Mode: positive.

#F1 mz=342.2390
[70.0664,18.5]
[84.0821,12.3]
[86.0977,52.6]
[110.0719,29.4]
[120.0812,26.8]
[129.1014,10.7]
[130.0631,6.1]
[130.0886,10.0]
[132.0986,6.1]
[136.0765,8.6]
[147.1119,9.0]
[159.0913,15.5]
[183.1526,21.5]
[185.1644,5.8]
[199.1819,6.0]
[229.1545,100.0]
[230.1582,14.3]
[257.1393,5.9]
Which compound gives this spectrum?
C17H32N3O4+; most likely C17H31N3O4 as [M+H]+. No structure assigned. This scan alone may not settle the call. Estimated probability 0.76. Observed at 3.2 min.
Structure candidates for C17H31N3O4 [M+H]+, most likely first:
  diprotin A, CCC(C)C(N)C(=O)N1CCCC1C(=O)NC(C(=O)O)C(C)CC: 0.20
  Leu-Pro-Ile, CCC(C)C(NC(=O)C1CCCN1C(=O)C(N)CC(C)C)C(=O)O: 0.07
  Ile-Pro-Leu, CCC(C)C(N)C(=O)N1CCCC1C(=O)NC(CC(C)C)C(=O)O: 0.05
  CCC(C)C(N)C(=O)N1CCCC1C(=O)NC(C(=O)O)C(C)(C)C: 0.05
  something else: 0.63

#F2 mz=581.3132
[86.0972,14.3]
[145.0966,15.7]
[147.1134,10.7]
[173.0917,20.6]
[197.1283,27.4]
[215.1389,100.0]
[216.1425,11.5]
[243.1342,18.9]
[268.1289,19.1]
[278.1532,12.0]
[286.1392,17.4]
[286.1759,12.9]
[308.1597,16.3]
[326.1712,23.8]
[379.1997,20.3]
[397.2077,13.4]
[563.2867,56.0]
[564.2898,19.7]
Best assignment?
Small ions: 173.0917 C7H13N2O3+, 145.0966 C6H13N2O2+. Observed at 3.2 min.

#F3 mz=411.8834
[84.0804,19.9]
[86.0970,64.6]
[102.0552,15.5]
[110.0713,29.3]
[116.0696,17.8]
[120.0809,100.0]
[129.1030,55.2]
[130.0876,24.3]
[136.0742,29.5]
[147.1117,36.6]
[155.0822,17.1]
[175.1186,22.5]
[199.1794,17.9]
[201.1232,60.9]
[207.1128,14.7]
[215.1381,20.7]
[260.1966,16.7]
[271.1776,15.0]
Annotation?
Small ions: 102.0552 C4H8NO2+, 84.0804 C5H10N+. Commonly read as 84.0804 (lysine or pipecolate immonium), though other structures fit. Observed at 3.2 min.

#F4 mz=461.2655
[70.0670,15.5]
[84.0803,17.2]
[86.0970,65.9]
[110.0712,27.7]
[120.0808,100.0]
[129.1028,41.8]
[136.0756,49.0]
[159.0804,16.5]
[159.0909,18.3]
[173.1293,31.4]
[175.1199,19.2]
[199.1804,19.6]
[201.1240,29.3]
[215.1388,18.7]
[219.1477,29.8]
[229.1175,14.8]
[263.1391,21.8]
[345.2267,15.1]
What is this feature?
Small ions: 159.0909 C10H11N2+, 136.0756 C8H10NO+, 110.0712 C5H8N3+. Commonly read as 159.0909 (tryptophan immonium), 136.0756 (tyrosine immonium), 110.0712 (histidine immonium), though other structures fit. Observed at 3.2 min.

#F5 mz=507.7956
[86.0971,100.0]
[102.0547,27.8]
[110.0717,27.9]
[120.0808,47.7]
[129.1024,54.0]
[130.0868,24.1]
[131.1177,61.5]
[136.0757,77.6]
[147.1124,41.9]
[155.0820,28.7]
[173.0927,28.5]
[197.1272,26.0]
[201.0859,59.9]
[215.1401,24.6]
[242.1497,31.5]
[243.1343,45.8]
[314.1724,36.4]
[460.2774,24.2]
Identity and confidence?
Small ions: 147.1124 C6H15N2O2+, 136.0757 C8H10NO+, 131.1177 C6H15N2O+. Commonly read as 136.0757 (tyrosine immonium), though other structures fit. Observed at 3.2 min.

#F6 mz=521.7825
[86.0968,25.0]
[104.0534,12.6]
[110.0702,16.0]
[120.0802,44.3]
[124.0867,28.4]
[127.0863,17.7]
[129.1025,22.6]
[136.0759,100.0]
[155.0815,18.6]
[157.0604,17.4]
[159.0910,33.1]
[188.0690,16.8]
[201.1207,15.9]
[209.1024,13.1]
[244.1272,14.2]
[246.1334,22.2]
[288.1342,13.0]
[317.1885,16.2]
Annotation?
Small ions: 159.0910 C10H11N2+, 136.0759 C8H10NO+, 124.0867 C6H10N3+. Commonly read as 159.0910 (tryptophan immonium), 136.0759 (tyrosine immonium), though other structures fit. Observed at 3.2 min.

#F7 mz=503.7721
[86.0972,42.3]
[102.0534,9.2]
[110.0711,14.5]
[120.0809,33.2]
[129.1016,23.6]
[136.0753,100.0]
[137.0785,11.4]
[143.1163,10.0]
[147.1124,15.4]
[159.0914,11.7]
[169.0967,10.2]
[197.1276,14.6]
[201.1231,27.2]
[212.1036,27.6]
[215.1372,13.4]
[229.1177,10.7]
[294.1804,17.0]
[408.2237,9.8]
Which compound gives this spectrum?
Small ions: 147.1124 C6H15N2O2+, 136.0753 C8H10NO+, 110.0711 C5H8N3+. Commonly read as 136.0753 (tyrosine immonium), though other structures fit. Observed at 3.2 min.

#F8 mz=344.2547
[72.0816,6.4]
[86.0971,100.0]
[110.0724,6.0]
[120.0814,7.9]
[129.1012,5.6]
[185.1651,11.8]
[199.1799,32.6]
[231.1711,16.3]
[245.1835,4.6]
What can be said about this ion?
C17H34N3O4+; most likely C17H33N3O4 as [M+H]+. No structure assigned. This scan alone may not settle the call. Estimated probability 0.71. Observed at 3.3 min.
Structure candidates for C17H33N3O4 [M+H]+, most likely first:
  Leu-Val-Ile, CCC(C)C(NC(=O)C(NC(=O)C(N)CC(C)C)C(C)C)C(=O)O: 0.10
  Ile-Val-Leu, CCC(C)C(N)C(=O)NC(C(=O)NC(CC(C)C)C(=O)O)C(C)C: 0.05
  Ile-Ile-Val, CCC(C)C(N)C(=O)NC(C(=O)NC(C(=O)O)C(C)C)C(C)CC: 0.04
  CCCC(N)C(=O)NC(C(=O)NC(C(=O)O)C(C)CC)C(C)CC (in silico): 0.03
  something else: 0.78

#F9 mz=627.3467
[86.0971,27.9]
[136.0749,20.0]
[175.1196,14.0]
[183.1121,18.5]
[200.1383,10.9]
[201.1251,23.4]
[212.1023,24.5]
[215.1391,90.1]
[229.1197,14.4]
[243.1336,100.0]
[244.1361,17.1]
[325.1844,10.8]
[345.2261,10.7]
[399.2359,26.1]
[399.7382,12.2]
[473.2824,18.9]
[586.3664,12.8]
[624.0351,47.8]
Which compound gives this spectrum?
No confident match or formula. Observed at 3.3 min.

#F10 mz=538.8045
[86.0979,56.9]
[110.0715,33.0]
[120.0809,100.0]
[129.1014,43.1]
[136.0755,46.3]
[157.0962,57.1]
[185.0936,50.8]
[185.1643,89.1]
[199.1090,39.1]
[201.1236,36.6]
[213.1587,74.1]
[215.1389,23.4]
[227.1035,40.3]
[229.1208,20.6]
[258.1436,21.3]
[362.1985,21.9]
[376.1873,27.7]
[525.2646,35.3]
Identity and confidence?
Small ions: 136.0755 C8H10NO+. Commonly read as 136.0755 (tyrosine immonium), though other structures fit. Observed at 3.3 min.

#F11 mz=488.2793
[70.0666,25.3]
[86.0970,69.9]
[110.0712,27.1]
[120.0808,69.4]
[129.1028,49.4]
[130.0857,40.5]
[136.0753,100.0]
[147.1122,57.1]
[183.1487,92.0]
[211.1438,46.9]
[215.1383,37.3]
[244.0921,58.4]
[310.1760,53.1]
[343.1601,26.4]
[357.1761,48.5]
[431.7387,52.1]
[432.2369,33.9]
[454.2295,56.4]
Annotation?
Small ions: 147.1122 C6H15N2O2+, 136.0753 C8H10NO+, 86.0970 C5H12N+. Commonly read as 136.0753 (tyrosine immonium), 86.0970 (leucine or isoleucine immonium), though other structures fit. Candidate ion formulas, none certain: C23H42N3O6S+ (76% of fragment height). Observed at 3.3 min.

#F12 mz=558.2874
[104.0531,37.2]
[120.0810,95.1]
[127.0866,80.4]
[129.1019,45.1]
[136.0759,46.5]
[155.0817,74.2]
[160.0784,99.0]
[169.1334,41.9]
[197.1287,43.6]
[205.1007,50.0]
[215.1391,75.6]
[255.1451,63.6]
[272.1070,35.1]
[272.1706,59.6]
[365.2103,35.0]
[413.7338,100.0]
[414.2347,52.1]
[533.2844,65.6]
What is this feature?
Small ions: 169.1334 C9H17N2O+, 136.0759 C8H10NO+, 127.0866 C6H11N2O+. Commonly read as 136.0759 (tyrosine immonium), though other structures fit. Observed at 3.3 min.

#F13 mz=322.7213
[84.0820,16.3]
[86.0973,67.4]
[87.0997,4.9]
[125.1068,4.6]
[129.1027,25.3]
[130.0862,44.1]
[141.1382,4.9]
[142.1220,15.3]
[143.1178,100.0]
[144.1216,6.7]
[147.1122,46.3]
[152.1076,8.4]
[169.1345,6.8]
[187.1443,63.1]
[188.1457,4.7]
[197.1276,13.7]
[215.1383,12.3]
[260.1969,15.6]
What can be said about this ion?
Unassigned. Observed at 3.3 min.

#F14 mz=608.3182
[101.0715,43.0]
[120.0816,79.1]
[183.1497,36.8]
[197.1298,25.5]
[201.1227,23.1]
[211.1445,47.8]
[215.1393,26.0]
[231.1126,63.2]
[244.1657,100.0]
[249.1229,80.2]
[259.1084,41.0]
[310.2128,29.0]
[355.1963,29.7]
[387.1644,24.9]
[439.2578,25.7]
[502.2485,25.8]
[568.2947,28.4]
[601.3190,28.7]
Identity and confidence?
Small ions: 101.0715 C4H9N2O+. Candidate ion formulas, none certain: C32H40F2N7O3+ (96% of fragment height). If right, neutral C32H39F2N7O3, [M+H]+. Observed at 3.3 min.

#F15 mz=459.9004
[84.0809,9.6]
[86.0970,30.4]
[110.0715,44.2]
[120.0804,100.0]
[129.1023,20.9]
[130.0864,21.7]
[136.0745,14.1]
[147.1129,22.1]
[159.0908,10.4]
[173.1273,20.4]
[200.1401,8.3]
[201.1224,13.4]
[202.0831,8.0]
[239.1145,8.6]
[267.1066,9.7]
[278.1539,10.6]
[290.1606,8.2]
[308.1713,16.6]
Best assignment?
Small ions: 147.1129 C6H15N2O2+, 130.0864 C6H12NO2+, 86.0970 C5H12N+. Commonly read as 86.0970 (leucine or isoleucine immonium), though other structures fit. Observed at 3.3 min.

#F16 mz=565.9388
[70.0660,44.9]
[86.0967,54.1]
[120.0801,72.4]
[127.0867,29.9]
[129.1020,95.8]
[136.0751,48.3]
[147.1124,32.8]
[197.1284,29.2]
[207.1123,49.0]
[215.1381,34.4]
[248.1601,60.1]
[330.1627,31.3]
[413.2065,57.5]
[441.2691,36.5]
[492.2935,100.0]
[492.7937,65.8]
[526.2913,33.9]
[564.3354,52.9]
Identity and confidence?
Small ions: 147.1124 C6H15N2O2+, 127.0867 C6H11N2O+, 86.0967 C5H12N+. Commonly read as 86.0967 (leucine or isoleucine immonium), though other structures fit. Observed at 3.3 min.

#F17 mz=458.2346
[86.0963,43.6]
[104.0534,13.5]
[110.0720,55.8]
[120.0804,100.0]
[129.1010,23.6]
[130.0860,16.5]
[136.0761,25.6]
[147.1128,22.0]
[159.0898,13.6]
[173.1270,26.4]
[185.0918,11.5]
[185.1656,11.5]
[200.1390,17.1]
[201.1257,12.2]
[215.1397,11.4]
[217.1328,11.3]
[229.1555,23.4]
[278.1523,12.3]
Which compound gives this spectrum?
Small ions: 147.1128 C6H15N2O2+, 136.0761 C8H10NO+, 86.0963 C5H12N+. Commonly read as 136.0761 (tyrosine immonium), 86.0963 (leucine or isoleucine immonium), though other structures fit. Observed at 3.3 min.

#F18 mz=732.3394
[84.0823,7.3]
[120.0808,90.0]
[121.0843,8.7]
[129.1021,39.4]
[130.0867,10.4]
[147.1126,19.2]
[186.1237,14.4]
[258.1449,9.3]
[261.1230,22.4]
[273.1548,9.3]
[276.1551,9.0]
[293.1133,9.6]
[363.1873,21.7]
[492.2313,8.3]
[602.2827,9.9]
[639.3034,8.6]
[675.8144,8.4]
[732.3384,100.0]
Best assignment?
Small ions: 147.1126 C6H15N2O2+, 130.0867 C6H12NO2+. Observed at 3.3 min.

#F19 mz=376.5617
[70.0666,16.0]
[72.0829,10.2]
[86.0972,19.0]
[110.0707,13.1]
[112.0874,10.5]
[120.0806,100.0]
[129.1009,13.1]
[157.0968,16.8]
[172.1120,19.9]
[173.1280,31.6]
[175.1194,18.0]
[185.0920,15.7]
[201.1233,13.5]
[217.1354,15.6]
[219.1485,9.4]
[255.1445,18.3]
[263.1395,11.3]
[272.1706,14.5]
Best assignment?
Small ions: 172.1120 C12H14N+, 157.0968 C7H13N2O2+, 110.0707 C5H8N3+. Observed at 3.4 min.

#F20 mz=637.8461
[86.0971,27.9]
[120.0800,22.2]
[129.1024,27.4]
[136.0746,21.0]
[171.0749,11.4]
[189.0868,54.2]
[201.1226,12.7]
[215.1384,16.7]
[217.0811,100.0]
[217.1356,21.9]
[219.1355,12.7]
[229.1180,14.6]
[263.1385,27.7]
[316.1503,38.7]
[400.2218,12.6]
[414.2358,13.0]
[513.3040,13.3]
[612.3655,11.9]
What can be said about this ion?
No annotation. Observed at 3.4 min.

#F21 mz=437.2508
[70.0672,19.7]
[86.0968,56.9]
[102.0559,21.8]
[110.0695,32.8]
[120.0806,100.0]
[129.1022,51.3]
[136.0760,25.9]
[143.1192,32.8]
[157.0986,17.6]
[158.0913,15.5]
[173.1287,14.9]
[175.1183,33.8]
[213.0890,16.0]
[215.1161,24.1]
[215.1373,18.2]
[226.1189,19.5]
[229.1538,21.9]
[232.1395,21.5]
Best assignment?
Small ions: 136.0760 C8H10NO+, 86.0968 C5H12N+. Commonly read as 136.0760 (tyrosine immonium), 86.0968 (leucine or isoleucine immonium), though other structures fit. Observed at 3.4 min.

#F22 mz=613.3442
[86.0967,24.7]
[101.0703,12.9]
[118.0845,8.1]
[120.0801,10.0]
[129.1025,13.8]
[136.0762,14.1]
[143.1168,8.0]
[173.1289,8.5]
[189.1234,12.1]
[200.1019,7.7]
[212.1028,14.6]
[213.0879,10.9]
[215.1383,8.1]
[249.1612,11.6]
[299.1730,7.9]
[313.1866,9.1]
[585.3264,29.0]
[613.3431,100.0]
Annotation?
Small ions: 101.0703 C4H9N2O+, 86.0967 C5H12N+. Commonly read as 86.0967 (leucine or isoleucine immonium), though other structures fit. Observed at 3.4 min.

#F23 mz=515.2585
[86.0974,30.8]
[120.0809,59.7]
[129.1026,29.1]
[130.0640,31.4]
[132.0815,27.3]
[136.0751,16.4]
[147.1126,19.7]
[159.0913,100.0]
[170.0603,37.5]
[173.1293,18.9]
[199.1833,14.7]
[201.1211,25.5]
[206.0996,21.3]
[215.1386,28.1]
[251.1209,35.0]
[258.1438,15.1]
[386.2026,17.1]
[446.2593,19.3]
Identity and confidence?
Small ions: 159.0913 C10H11N2+, 147.1126 C6H15N2O2+. Commonly read as 159.0913 (tryptophan immonium), though other structures fit. Observed at 3.4 min.

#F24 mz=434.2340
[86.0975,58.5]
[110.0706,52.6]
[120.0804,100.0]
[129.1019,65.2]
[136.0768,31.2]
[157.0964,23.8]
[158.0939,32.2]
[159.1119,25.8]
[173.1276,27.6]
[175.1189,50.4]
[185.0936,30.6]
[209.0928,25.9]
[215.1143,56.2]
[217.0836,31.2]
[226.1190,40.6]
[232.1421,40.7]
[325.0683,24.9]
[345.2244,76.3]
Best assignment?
Small ions: 110.0706 C5H8N3+. Commonly read as 110.0706 (histidine immonium), though other structures fit. Observed at 3.4 min.

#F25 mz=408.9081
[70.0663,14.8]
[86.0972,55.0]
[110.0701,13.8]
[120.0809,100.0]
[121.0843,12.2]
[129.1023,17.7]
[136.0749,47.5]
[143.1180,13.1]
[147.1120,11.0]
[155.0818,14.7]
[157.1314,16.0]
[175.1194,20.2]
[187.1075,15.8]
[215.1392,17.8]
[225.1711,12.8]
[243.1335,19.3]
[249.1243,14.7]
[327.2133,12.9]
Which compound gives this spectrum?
Small ions: 147.1120 C6H15N2O2+, 143.1180 C7H15N2O+. Observed at 3.4 min.

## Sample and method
Species: Mus musculus
Mass spectrometer: impact
Study design: Untargeted LC-MS/MS metabolomics of a large set of mouse-derived samples arranged in 96-well plates, with solvent blanks, 50% methanol controls and standard mix QCs.
Method: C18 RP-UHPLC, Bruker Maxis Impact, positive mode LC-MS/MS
Tags: GNPS, Metabolomics, mus musculus
